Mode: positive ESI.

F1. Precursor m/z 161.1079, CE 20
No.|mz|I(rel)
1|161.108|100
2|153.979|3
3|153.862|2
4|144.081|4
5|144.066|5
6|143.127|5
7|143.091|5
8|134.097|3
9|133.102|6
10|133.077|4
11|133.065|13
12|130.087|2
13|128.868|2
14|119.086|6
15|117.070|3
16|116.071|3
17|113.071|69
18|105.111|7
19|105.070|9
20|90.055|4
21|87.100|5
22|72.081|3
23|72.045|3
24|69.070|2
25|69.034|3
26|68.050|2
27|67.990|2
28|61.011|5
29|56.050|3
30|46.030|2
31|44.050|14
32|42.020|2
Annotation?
Ion formula probably C10H13N2+.

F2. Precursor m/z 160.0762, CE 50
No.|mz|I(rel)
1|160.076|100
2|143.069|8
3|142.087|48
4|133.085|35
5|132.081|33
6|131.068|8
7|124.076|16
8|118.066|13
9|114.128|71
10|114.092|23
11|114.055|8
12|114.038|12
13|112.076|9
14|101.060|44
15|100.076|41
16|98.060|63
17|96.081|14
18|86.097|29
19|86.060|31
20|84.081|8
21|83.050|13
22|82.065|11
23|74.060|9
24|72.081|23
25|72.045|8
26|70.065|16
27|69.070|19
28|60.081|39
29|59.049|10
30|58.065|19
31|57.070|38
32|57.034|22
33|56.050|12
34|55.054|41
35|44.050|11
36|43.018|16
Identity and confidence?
Ion C10H10NO+, likely [M+H]+ of C10H9NO; structure open.

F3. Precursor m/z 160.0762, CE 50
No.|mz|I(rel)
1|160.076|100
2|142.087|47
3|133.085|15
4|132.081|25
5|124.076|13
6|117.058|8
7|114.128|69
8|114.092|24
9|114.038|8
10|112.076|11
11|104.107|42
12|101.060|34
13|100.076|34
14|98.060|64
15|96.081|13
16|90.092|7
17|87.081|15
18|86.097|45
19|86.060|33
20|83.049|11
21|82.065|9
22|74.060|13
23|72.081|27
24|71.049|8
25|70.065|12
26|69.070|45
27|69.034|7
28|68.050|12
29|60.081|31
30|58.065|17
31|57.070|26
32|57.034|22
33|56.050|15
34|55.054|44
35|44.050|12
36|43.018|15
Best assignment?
Ion C10H10NO+, likely [M+H]+ of C10H9NO; structure open.

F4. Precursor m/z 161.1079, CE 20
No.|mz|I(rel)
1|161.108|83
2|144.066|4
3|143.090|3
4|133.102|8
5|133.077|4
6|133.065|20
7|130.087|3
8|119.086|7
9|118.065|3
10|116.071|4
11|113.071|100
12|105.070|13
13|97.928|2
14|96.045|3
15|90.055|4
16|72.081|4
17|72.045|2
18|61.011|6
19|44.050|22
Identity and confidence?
The ion is C10H13N2+. This scan alone may not settle the call.

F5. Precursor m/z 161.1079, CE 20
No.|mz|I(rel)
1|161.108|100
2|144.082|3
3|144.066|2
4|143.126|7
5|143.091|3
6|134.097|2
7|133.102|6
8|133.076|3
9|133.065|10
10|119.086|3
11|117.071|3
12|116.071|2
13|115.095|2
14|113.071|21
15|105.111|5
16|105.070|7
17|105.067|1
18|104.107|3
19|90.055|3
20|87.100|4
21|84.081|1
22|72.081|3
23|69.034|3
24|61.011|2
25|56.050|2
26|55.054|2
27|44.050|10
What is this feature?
Ion formula probably C10H13N2+.

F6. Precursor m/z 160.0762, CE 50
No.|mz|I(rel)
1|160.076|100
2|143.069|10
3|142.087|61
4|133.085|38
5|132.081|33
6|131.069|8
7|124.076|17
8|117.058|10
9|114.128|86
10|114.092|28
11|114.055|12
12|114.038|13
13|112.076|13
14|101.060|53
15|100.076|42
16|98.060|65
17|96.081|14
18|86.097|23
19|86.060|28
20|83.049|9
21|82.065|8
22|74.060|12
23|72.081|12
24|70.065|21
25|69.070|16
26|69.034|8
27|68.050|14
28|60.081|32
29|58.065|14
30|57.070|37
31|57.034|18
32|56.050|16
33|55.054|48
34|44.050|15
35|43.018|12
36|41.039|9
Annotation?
Ion C10H10NO+, likely [M+H]+ of C10H9NO; structure open.

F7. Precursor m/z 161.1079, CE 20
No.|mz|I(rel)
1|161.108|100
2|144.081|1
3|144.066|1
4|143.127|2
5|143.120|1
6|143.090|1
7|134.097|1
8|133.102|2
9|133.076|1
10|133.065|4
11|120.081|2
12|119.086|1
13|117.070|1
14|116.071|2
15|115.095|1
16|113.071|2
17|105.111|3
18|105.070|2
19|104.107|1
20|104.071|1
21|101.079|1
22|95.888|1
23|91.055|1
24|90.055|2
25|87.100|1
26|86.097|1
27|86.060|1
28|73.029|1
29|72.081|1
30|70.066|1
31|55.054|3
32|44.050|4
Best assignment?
The ion is C10H13N2+.

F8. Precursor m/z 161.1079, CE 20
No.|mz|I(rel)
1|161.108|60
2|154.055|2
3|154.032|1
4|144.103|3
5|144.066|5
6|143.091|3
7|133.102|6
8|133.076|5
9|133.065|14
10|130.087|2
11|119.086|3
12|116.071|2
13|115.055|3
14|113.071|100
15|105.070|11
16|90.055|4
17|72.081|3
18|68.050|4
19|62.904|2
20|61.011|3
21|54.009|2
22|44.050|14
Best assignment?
The ion is C10H13N2+. This scan alone may not settle the call.

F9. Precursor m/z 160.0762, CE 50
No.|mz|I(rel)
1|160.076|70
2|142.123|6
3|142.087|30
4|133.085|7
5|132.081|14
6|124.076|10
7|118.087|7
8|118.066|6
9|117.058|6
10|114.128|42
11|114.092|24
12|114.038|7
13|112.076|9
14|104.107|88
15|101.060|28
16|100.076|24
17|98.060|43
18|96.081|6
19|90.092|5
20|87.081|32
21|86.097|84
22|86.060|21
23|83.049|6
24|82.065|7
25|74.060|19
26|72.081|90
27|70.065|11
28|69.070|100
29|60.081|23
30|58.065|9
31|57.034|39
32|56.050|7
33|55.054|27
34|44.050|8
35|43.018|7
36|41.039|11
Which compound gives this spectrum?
The ion is C10H10NO+. This scan alone may not settle the call.

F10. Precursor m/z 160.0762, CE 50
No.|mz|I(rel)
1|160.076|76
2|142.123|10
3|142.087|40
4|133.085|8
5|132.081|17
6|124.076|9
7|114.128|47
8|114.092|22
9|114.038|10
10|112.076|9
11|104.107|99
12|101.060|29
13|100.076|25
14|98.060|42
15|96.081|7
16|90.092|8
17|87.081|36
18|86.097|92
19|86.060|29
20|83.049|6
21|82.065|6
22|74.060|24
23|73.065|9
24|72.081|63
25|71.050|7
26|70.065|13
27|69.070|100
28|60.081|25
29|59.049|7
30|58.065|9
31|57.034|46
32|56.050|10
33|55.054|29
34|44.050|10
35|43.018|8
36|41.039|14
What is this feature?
The ion is C10H10NO+. This scan alone may not settle the call.

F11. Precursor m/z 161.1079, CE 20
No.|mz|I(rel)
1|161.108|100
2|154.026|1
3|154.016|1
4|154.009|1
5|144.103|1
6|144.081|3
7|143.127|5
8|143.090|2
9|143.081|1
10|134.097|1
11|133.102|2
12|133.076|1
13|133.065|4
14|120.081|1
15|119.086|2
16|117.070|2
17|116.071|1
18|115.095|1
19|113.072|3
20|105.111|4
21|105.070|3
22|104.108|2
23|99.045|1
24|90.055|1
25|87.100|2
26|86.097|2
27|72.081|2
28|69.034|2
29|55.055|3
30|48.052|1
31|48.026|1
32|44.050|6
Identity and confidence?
Ion formula probably C10H13N2+.

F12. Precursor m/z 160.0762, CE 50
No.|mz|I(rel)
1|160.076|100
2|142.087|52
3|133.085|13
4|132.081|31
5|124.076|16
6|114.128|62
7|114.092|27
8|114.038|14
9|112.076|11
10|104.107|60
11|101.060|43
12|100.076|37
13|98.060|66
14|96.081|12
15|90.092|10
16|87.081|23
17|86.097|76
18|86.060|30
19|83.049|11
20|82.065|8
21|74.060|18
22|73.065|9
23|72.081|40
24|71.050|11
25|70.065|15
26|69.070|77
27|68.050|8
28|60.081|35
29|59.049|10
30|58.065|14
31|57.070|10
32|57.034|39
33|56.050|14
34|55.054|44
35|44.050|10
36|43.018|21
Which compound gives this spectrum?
The ion is C10H10NO+. This scan alone may not settle the call.

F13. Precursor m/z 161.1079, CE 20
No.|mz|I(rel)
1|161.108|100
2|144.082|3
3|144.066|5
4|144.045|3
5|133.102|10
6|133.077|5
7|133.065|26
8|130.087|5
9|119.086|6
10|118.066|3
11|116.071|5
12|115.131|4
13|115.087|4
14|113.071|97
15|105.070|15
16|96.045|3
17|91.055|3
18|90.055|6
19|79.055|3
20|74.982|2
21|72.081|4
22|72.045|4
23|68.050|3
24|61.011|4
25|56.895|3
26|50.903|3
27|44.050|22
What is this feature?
The ion is C10H13N2+. This scan alone may not settle the call.

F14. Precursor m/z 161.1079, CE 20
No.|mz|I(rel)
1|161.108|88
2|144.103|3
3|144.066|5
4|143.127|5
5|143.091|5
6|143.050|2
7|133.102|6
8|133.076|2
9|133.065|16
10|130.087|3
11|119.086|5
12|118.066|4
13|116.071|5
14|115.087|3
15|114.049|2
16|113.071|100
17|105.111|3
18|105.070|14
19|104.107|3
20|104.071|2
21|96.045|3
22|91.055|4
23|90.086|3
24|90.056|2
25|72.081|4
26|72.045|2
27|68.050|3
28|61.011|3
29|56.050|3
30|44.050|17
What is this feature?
Ion formula probably C10H13N2+.

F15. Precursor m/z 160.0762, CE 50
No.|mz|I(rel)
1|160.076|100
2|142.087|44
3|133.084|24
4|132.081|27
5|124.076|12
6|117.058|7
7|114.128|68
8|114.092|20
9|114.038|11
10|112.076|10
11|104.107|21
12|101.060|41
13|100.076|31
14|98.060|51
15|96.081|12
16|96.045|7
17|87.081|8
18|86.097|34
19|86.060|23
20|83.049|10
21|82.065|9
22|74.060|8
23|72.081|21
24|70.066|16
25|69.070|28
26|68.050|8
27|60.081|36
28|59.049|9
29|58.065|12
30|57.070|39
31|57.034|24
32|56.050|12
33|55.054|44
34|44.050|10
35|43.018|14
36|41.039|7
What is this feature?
Ion C10H10NO+, likely [M+H]+ of C10H9NO; structure open.

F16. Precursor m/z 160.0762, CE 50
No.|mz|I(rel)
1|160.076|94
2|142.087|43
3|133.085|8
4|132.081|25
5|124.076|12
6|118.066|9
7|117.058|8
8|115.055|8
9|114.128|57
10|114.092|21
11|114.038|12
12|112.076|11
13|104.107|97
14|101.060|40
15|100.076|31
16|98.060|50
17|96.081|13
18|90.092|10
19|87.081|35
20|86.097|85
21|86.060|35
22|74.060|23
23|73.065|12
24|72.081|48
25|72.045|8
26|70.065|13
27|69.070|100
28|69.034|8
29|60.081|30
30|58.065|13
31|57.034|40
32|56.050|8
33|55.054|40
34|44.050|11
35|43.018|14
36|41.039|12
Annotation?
The ion is C10H10NO+. This scan alone may not settle the call.

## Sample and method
MS platform: Thermo Orbitrap Exploris 480
Material: feces
Clinical group: ME/CFS patient
Extract: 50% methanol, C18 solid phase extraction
Sample: sample source: Fecal sample; chromatography: Reversed phase; CORTECS UPLC T3 (50 x 2.1mm, 1.6um); condition: MECFS
Study: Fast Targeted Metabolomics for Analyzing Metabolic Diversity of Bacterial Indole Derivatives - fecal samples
